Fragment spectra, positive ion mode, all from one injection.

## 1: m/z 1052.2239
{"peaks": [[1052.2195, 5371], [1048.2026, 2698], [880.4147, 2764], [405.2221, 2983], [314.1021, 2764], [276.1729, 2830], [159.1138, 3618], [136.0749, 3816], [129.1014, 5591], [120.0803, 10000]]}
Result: Small ions: 136.0749 C8H10NO+, 120.0803 C8H10N+. Observed at 5.6 min.

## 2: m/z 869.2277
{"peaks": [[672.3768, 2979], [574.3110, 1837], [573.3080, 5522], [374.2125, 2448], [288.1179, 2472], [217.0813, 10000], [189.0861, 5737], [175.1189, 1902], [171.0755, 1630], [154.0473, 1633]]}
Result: Small ions: 171.0755 C7H11N2O3+. Observed at 5.6 min.

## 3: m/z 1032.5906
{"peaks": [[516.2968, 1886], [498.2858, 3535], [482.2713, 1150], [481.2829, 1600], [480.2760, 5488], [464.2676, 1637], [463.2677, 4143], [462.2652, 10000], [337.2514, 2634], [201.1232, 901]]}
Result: Composition C52H91N2O14S2+; not identified further. What was isolated is the M+1 isotope of that ion. Confidence 0.98. Observed at 6.0 min.

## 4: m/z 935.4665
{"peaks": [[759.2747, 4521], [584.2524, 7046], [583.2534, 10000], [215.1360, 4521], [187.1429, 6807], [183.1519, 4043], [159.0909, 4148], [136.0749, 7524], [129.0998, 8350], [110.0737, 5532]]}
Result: Small ions: 159.0909 C10H11N2+, 136.0749 C8H10NO+. Observed at 5.7 min.

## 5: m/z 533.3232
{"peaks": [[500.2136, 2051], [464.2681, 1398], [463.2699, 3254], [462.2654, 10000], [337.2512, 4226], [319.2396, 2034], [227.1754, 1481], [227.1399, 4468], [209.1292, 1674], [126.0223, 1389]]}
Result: [M+NH4]+ of C26H45NO7S; a weak lead is Taurocholic acid, CC(CCC(=O)NCCS(=O)(=O)O)C1CCC2C3C(O)CC4CC(O)CCC4(C)C3CC(O)C12C or something close to it. Class: Steroids and steroid derivatives. Confidence 0.66. Observed at 6.0 min.
Assigned peaks: m/z 462.2654 C26H40NO4S+

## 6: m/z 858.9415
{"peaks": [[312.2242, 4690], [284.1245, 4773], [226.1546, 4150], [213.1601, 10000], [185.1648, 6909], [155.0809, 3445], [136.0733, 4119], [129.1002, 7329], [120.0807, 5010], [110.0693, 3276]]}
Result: Small ions: 155.0809 C7H11N2O2+, 120.0807 C8H10N+. Observed at 5.9 min.

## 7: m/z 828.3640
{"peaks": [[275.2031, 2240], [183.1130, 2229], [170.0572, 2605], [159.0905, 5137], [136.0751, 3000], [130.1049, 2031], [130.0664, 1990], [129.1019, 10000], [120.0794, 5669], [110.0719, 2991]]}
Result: Small ions: 159.0905 C10H11N2+, 136.0751 C8H10NO+, 120.0794 C8H10N+. Observed at 6.0 min.

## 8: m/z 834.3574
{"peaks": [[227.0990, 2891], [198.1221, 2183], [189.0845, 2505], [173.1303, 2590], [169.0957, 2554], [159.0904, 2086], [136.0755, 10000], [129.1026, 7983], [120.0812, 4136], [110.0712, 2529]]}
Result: Small ions: 159.0904 C10H11N2+, 136.0755 C8H10NO+. Observed at 5.6 min.

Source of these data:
Source: Homo sapiens
Acquired on: maXis
Preparation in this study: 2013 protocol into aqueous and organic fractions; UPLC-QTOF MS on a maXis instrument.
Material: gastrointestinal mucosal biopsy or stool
Method: aqueous extract, maXis
Project: Human dataset
Tags: Human, Gastrointestinal tract
MassIVE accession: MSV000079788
